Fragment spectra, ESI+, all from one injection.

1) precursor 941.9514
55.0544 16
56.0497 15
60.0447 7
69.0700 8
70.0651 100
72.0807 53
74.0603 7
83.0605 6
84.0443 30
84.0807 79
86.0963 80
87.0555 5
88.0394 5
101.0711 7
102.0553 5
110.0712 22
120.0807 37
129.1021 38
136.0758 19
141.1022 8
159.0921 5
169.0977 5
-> Small ions: 159.0921 C10H11N2+, 141.1022 C7H13N2O+, 136.0758 C8H10NO+, 129.1021 C6H13N2O+, 120.0807 C8H10N+, 110.0712 C5H8N3+, 101.0711 C4H9N2O+, 88.0394 C3H6NO2+, 87.0555 C3H7N2O+, 86.0963 C5H12N+, 84.0807 C5H10N+, 84.0443 C4H6NO+, 83.0605 C4H7N2+, 74.0603 C3H8NO+, 72.0807 C4H10N+, 70.0651 C4H8N+, 69.0700 C5H9+, 60.0447 C2H6NO+, 56.0497 C3H6N+, 55.0544 C4H7+. Often a marker: 136.0758 (tyrosine immonium), 120.0807 (phenylalanine immonium), 110.0712 (histidine immonium); isomers are possible. No confident formula. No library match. Elutes at 295 s.

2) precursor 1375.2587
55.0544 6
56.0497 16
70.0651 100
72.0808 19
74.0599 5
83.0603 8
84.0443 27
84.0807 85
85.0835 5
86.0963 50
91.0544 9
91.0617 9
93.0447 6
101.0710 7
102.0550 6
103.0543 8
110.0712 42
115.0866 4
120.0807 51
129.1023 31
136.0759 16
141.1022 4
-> Small ions: 136.0759 C8H10NO+, 129.1023 C6H13N2O+, 120.0807 C8H10N+, 110.0712 C5H8N3+, 103.0543 C8H7+, 102.0550 C4H8NO2+, 101.0710 C4H9N2O+, 93.0447 C5H5N2+, 91.0544 C7H7+, 86.0963 C5H12N+, 84.0807 C5H10N+, 84.0443 C4H6NO+, 83.0603 C4H7N2+, 72.0808 C4H10N+, 70.0651 C4H8N+, 56.0497 C3H6N+, 55.0544 C4H7+. Often a marker: 136.0759 (tyrosine immonium), 120.0807 (phenylalanine immonium), 110.0712 (histidine immonium); isomers are possible. No confident formula. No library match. Elutes at 296 s.

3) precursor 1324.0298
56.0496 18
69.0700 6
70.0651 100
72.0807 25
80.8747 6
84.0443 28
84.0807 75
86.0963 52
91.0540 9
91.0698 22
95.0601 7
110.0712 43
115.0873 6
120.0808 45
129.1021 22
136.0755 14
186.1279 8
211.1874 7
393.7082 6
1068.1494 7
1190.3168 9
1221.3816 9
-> Small ions: 136.0755 C8H10NO+, 129.1021 C6H13N2O+, 120.0808 C8H10N+, 110.0712 C5H8N3+, 95.0601 C5H7N2+, 91.0540 C7H7+, 86.0963 C5H12N+, 84.0807 C5H10N+, 84.0443 C4H6NO+, 72.0807 C4H10N+, 70.0651 C4H8N+, 69.0700 C5H9+, 56.0496 C3H6N+. Often a marker: 120.0808 (phenylalanine immonium), 110.0712 (histidine immonium), 86.0963 (leucine or isoleucine immonium); isomers are possible. No confident formula. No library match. Elutes at 296 s.

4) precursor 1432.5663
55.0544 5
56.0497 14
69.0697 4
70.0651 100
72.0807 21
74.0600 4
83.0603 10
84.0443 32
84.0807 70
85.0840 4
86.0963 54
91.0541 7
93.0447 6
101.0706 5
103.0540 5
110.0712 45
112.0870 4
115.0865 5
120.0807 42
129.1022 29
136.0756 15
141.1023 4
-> Small ions: 136.0756 C8H10NO+, 129.1022 C6H13N2O+, 120.0807 C8H10N+, 115.0865 C5H11N2O+, 110.0712 C5H8N3+, 93.0447 C5H5N2+, 91.0541 C7H7+, 86.0963 C5H12N+, 84.0807 C5H10N+, 84.0443 C4H6NO+, 83.0603 C4H7N2+, 72.0807 C4H10N+, 70.0651 C4H8N+, 56.0497 C3H6N+. Often a marker: 136.0756 (tyrosine immonium), 120.0807 (phenylalanine immonium), 110.0712 (histidine immonium); isomers are possible. No confident formula. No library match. Elutes at 296 s.

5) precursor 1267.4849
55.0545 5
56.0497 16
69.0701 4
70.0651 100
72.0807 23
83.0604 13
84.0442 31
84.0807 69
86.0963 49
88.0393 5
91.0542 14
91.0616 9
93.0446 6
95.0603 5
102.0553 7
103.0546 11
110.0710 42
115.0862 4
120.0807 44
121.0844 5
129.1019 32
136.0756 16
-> Small ions: 136.0756 C8H10NO+, 129.1019 C6H13N2O+, 120.0807 C8H10N+, 110.0710 C5H8N3+, 103.0546 C8H7+, 102.0553 C4H8NO2+, 93.0446 C5H5N2+, 91.0542 C7H7+, 86.0963 C5H12N+, 84.0807 C5H10N+, 84.0442 C4H6NO+, 83.0604 C4H7N2+, 72.0807 C4H10N+, 70.0651 C4H8N+, 56.0497 C3H6N+, 55.0545 C4H7+. Often a marker: 136.0756 (tyrosine immonium), 120.0807 (phenylalanine immonium), 110.0710 (histidine immonium); isomers are possible. No confident formula. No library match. Elutes at 296 s.

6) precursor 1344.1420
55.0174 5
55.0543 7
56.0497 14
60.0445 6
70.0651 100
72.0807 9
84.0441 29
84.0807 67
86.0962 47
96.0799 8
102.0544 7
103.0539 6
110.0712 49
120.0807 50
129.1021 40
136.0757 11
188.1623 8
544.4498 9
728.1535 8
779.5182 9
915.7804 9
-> Small ions: 136.0757 C8H10NO+, 129.1021 C6H13N2O+, 120.0807 C8H10N+, 110.0712 C5H8N3+, 103.0539 C8H7+, 102.0544 C4H8NO2+, 86.0962 C5H12N+, 84.0807 C5H10N+, 84.0441 C4H6NO+, 72.0807 C4H10N+, 70.0651 C4H8N+, 60.0445 C2H6NO+, 56.0497 C3H6N+, 55.0543 C4H7+, 55.0174 C3H3O+. Often a marker: 120.0807 (phenylalanine immonium), 110.0712 (histidine immonium), 86.0962 (leucine or isoleucine immonium); isomers are possible. No confident formula. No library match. Elutes at 297 s.

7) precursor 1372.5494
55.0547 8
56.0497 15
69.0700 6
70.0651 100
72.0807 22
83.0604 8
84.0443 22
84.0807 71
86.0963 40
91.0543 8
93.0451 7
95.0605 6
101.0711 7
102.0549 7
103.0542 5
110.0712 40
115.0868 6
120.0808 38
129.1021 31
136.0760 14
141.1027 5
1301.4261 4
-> Small ions: 136.0760 C8H10NO+, 129.1021 C6H13N2O+, 120.0808 C8H10N+, 115.0868 C5H11N2O+, 110.0712 C5H8N3+, 102.0549 C4H8NO2+, 101.0711 C4H9N2O+, 95.0605 C5H7N2+, 93.0451 C5H5N2+, 91.0543 C7H7+, 86.0963 C5H12N+, 84.0807 C5H10N+, 84.0443 C4H6NO+, 83.0604 C4H7N2+, 72.0807 C4H10N+, 70.0651 C4H8N+, 69.0700 C5H9+, 56.0497 C3H6N+, 55.0547 C4H7+. Often a marker: 120.0808 (phenylalanine immonium), 110.0712 (histidine immonium), 86.0963 (leucine or isoleucine immonium); isomers are possible. No confident formula. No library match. Elutes at 297 s.

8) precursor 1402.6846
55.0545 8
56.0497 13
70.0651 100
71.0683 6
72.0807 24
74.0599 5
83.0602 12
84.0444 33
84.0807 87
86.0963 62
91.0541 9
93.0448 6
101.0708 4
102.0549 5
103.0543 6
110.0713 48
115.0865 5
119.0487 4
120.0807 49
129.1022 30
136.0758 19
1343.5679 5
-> Small ions: 136.0758 C8H10NO+, 129.1022 C6H13N2O+, 120.0807 C8H10N+, 115.0865 C5H11N2O+, 110.0713 C5H8N3+, 103.0543 C8H7+, 93.0448 C5H5N2+, 91.0541 C7H7+, 86.0963 C5H12N+, 84.0807 C5H10N+, 84.0444 C4H6NO+, 83.0602 C4H7N2+, 74.0599 C3H8NO+, 72.0807 C4H10N+, 70.0651 C4H8N+, 56.0497 C3H6N+, 55.0545 C4H7+. Often a marker: 136.0758 (tyrosine immonium), 120.0807 (phenylalanine immonium), 110.0713 (histidine immonium); isomers are possible. No confident formula. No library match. Elutes at 298 s.

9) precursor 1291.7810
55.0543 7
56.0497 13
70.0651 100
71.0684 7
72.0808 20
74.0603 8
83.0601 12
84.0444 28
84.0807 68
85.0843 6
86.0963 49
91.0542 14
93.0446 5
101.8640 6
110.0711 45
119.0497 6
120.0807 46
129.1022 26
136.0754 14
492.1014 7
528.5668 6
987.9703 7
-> Small ions: 136.0754 C8H10NO+, 129.1022 C6H13N2O+, 120.0807 C8H10N+, 110.0711 C5H8N3+, 93.0446 C5H5N2+, 91.0542 C7H7+, 86.0963 C5H12N+, 84.0807 C5H10N+, 84.0444 C4H6NO+, 83.0601 C4H7N2+, 74.0603 C3H8NO+, 72.0808 C4H10N+, 70.0651 C4H8N+, 56.0497 C3H6N+, 55.0543 C4H7+. Often a marker: 120.0807 (phenylalanine immonium), 110.0711 (histidine immonium), 86.0963 (leucine or isoleucine immonium); isomers are possible. No confident formula. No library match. Elutes at 298 s.

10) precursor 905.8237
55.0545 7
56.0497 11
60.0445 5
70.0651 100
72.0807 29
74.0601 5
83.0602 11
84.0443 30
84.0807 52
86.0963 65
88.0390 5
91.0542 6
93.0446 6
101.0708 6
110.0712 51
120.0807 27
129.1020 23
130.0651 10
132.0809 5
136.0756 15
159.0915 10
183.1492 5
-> Small ions: 159.0915 C10H11N2+, 136.0756 C8H10NO+, 130.0651 C9H8N+, 129.1020 C6H13N2O+, 120.0807 C8H10N+, 110.0712 C5H8N3+, 101.0708 C4H9N2O+, 93.0446 C5H5N2+, 91.0542 C7H7+, 86.0963 C5H12N+, 84.0807 C5H10N+, 84.0443 C4H6NO+, 83.0602 C4H7N2+, 74.0601 C3H8NO+, 72.0807 C4H10N+, 70.0651 C4H8N+, 60.0445 C2H6NO+, 56.0497 C3H6N+, 55.0545 C4H7+. Often a marker: 120.0807 (phenylalanine immonium), 110.0712 (histidine immonium), 86.0963 (leucine or isoleucine immonium); isomers are possible. No confident formula. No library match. Elutes at 299 s.

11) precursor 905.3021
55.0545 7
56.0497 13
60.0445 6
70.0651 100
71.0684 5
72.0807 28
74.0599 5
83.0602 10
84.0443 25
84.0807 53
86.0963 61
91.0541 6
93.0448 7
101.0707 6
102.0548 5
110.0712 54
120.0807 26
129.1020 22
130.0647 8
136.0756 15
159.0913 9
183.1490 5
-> Small ions: 159.0913 C10H11N2+, 136.0756 C8H10NO+, 130.0647 C9H8N+, 129.1020 C6H13N2O+, 120.0807 C8H10N+, 110.0712 C5H8N3+, 102.0548 C4H8NO2+, 101.0707 C4H9N2O+, 93.0448 C5H5N2+, 91.0541 C7H7+, 86.0963 C5H12N+, 84.0807 C5H10N+, 84.0443 C4H6NO+, 83.0602 C4H7N2+, 72.0807 C4H10N+, 70.0651 C4H8N+, 60.0445 C2H6NO+, 56.0497 C3H6N+, 55.0545 C4H7+. Often a marker: 120.0807 (phenylalanine immonium), 110.0712 (histidine immonium), 86.0963 (leucine or isoleucine immonium); isomers are possible. No confident formula. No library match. Elutes at 299 s.

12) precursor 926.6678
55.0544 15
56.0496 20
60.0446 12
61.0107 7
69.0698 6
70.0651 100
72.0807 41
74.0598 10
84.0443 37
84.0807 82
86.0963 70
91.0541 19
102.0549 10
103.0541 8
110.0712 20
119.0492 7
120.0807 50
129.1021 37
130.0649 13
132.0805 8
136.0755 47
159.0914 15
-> Small ions: 159.0914 C10H11N2+, 136.0755 C8H10NO+, 132.0805 C9H10N+, 130.0649 C9H8N+, 129.1021 C6H13N2O+, 120.0807 C8H10N+, 110.0712 C5H8N3+, 103.0541 C8H7+, 102.0549 C4H8NO2+, 91.0541 C7H7+, 86.0963 C5H12N+, 84.0807 C5H10N+, 84.0443 C4H6NO+, 74.0598 C3H8NO+, 72.0807 C4H10N+, 70.0651 C4H8N+, 69.0698 C5H9+, 60.0446 C2H6NO+, 56.0496 C3H6N+, 55.0544 C4H7+. Often a marker: 136.0755 (tyrosine immonium), 120.0807 (phenylalanine immonium), 110.0712 (histidine immonium); isomers are possible. No confident formula. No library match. Elutes at 299 s.

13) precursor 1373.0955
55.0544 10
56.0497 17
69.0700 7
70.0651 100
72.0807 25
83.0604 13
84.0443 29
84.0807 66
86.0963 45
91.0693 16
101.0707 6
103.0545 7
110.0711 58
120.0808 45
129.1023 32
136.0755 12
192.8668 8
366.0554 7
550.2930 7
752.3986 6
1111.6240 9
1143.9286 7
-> Small ions: 136.0755 C8H10NO+, 129.1023 C6H13N2O+, 120.0808 C8H10N+, 110.0711 C5H8N3+, 103.0545 C8H7+, 101.0707 C4H9N2O+, 86.0963 C5H12N+, 84.0807 C5H10N+, 84.0443 C4H6NO+, 83.0604 C4H7N2+, 72.0807 C4H10N+, 70.0651 C4H8N+, 69.0700 C5H9+, 56.0497 C3H6N+, 55.0544 C4H7+. Often a marker: 120.0808 (phenylalanine immonium), 110.0711 (histidine immonium), 86.0963 (leucine or isoleucine immonium); isomers are possible. No confident formula. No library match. Elutes at 300 s.

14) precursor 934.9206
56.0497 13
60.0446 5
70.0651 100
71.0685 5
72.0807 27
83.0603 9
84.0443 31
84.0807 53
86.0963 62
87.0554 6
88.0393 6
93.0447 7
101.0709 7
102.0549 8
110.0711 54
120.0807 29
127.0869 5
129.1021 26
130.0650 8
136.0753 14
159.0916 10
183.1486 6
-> Small ions: 159.0916 C10H11N2+, 136.0753 C8H10NO+, 130.0650 C9H8N+, 129.1021 C6H13N2O+, 120.0807 C8H10N+, 110.0711 C5H8N3+, 102.0549 C4H8NO2+, 101.0709 C4H9N2O+, 93.0447 C5H5N2+, 88.0393 C3H6NO2+, 87.0554 C3H7N2O+, 86.0963 C5H12N+, 84.0807 C5H10N+, 84.0443 C4H6NO+, 83.0603 C4H7N2+, 72.0807 C4H10N+, 70.0651 C4H8N+, 56.0497 C3H6N+. Often a marker: 120.0807 (phenylalanine immonium), 110.0711 (histidine immonium), 86.0963 (leucine or isoleucine immonium); isomers are possible. No confident formula. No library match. Elutes at 300 s.

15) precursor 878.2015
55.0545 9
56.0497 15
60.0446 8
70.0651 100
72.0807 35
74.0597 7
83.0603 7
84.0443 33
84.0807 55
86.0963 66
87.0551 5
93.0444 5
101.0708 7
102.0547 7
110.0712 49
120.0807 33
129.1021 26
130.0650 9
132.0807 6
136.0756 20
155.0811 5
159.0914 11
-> Small ions: 159.0914 C10H11N2+, 155.0811 C7H11N2O2+, 136.0756 C8H10NO+, 132.0807 C9H10N+, 130.0650 C9H8N+, 129.1021 C6H13N2O+, 120.0807 C8H10N+, 110.0712 C5H8N3+, 102.0547 C4H8NO2+, 101.0708 C4H9N2O+, 86.0963 C5H12N+, 84.0807 C5H10N+, 84.0443 C4H6NO+, 83.0603 C4H7N2+, 74.0597 C3H8NO+, 72.0807 C4H10N+, 70.0651 C4H8N+, 60.0446 C2H6NO+, 56.0497 C3H6N+, 55.0545 C4H7+. Often a marker: 136.0756 (tyrosine immonium), 120.0807 (phenylalanine immonium), 110.0712 (histidine immonium); isomers are possible. No confident formula. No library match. Elutes at 301 s.

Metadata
Species: Mus musculus
MS platform: Q Exactive
Genotype: Baat knockout
Material: cecum
Extract: 70% methanol
Study: BAAT knockout mouse metabolome
Keywords: Mouse, bile acid, BAAT
